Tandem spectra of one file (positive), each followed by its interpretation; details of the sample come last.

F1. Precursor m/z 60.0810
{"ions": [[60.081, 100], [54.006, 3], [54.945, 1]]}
Best ion formula, uncertain: C3H10N+. May be an in-source fragment. Observed at 4.4 min.

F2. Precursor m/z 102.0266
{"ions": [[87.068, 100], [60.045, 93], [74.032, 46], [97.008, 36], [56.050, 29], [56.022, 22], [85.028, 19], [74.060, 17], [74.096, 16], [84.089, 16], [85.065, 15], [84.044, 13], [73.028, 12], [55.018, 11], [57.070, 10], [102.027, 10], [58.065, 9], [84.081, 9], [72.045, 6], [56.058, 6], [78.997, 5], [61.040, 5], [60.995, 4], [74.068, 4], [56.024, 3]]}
Ion formula C4H5O3+; adduct and structure open. What was isolated is the M+1 isotope of that ion. Observed at 4.1 min.

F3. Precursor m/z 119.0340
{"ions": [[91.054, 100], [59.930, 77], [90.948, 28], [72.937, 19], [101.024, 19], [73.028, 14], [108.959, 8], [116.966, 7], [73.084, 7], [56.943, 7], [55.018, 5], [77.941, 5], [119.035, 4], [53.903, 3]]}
Likely formula C4H6O4 ([M+H]+, ion C4H7O4+). Some main peaks are unassigned, so the spectrum may be mixed. Observed at 4.0 min.

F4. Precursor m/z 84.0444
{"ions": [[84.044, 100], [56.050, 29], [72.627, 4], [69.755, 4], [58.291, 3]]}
Likely formula C4H5NO ([M+H]+, ion C4H6NO+). This scan alone may not settle the call. Estimated probability 0.75. Observed at 3.9 min.
Annotated peaks: 84.044 = C4H6NO+ (precursor) | 56.050 = C3H6N+ (CO lost)

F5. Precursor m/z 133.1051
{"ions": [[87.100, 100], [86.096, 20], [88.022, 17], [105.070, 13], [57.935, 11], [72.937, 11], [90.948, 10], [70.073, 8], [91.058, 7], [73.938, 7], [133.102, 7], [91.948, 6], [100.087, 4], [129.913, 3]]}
Ion formula C6H14NO2+; adduct and structure open. What was isolated is the M+1 isotope of that ion. Observed at 4.3 min.

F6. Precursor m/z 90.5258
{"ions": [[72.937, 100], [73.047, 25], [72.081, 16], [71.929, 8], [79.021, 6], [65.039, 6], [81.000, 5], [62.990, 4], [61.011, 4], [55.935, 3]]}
Unknown. Observed at 3.8 min.

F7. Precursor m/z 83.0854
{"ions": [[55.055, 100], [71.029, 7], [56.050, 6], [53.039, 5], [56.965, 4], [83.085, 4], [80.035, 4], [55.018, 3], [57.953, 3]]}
Likely formula C6H12O ([M+H-H2O]+, ion C6H11+). This scan alone may not settle the call. Estimated probability 0.84. Observed at 3.9 min.
Annotated peaks: 83.085 = C6H11+ (precursor) | 55.055 = C4H7+ (C2H4 lost) | 53.039 = C4H5+ (C2H6 lost)
Ranked candidates for C6H12O [M+H-H2O]+: 2-HEXEN-1-OL, CCCC=CCO, p=19% | Cyclohexanol, OC1CCCCC1, p=6% | 1-hexen-3-ol, C=CC(O)CCC, p=5% | not listed, p=70%

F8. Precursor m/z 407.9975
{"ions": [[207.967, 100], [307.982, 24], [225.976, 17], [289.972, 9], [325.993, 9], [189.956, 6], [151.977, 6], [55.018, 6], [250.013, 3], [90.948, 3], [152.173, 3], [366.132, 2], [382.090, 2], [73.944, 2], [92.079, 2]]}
Reads as inorganic or metal-containing ion. Estimated probability 0.80. Observed at 4.0 min.

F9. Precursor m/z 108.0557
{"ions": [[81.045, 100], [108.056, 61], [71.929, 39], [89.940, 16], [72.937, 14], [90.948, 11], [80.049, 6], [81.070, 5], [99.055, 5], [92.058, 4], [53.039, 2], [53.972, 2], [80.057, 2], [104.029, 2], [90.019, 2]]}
Likely formula C5H5N3 ([M+H]+, ion C5H6N3+). Estimated probability 0.89. Observed at 3.6 min.
Annotated peaks: 108.056 = C5H6N3+ (precursor) | 81.045 = C4H5N2+ (HCN lost)
Ranked candidates for C5H5N3 [M+H]+: 2-(1H-pyrazol-5-yl)acetonitrile, N#CCc1ccn[nH]1, p=7% | 2-(1H-imidazol-5-yl)acetonitrile, N#CCc1cnc[nH]1, p=7% | not listed, p=86%

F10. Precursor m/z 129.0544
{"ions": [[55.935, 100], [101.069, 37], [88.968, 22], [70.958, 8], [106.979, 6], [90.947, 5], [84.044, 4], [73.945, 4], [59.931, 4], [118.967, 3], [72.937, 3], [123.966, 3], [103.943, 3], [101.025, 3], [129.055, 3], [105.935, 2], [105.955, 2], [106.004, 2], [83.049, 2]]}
Best ion formula, uncertain: C6H9O3+. Some main peaks are unassigned, so the spectrum may be mixed. Observed at 4.4 min.

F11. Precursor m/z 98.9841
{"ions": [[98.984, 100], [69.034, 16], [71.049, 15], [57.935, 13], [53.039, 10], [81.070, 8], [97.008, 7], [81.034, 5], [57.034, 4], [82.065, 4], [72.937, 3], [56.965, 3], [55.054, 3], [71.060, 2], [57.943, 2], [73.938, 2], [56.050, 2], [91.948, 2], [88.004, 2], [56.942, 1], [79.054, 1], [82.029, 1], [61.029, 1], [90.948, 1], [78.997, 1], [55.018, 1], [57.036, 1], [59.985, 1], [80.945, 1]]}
Unknown. Observed at 4.1 min.

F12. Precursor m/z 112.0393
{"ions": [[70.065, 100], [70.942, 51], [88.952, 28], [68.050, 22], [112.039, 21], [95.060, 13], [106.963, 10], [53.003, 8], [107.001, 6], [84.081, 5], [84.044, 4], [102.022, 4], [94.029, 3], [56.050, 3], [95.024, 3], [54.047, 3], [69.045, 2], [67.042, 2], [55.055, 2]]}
Likely formula C5H5NO2 ([M+H]+, ion C5H6NO2+). Some main peaks are unassigned, so the spectrum may be mixed. Observed at 4.2 min.

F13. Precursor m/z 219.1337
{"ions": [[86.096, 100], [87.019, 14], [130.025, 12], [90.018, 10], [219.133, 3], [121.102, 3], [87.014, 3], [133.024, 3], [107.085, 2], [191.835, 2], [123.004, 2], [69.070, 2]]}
Likely formula C9H18N2O4 ([M+H]+, ion C9H19N2O4+). Likely class: Carboxylic acids and derivatives. Estimated probability 0.76. Observed at 3.9 min.
Annotated peaks: 219.133 = C9H19N2O4+ (precursor) | 90.018 = C2H4NO3+ (C7H15NO lost) | 87.019 = C2H3N2O2+ (C7H16O2 lost) | 86.096 = C5H12N+ (C4H7NO4 lost)

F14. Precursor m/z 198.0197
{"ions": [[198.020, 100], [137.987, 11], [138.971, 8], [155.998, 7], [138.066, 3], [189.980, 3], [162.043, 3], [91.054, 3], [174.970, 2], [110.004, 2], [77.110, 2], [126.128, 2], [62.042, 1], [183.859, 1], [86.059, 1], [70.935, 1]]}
Losses from the precursor: HCl to 162.043. Observed at 3.7 min.

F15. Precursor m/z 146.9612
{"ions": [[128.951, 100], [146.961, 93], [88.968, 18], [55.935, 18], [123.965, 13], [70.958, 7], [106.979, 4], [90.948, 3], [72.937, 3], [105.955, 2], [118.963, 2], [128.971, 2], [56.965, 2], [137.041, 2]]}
Reads as inorganic or metal-containing ion. Estimated probability 0.80. Observed at 3.9 min.

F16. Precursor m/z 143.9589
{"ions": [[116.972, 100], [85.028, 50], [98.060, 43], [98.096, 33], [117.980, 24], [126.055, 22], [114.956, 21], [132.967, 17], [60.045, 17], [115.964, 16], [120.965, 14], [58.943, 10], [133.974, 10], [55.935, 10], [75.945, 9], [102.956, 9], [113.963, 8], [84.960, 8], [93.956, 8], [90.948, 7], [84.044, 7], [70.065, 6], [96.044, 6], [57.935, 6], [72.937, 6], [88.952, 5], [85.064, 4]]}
Reads as inorganic or metal-containing ion. Estimated probability 0.80. Observed at 4.1 min.

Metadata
Sample origin: Homo sapiens
This injection: material: serum (reference material SRM 909c); method: LC-MS/MS positive, data-dependent MS2 setting IE1
Dataset: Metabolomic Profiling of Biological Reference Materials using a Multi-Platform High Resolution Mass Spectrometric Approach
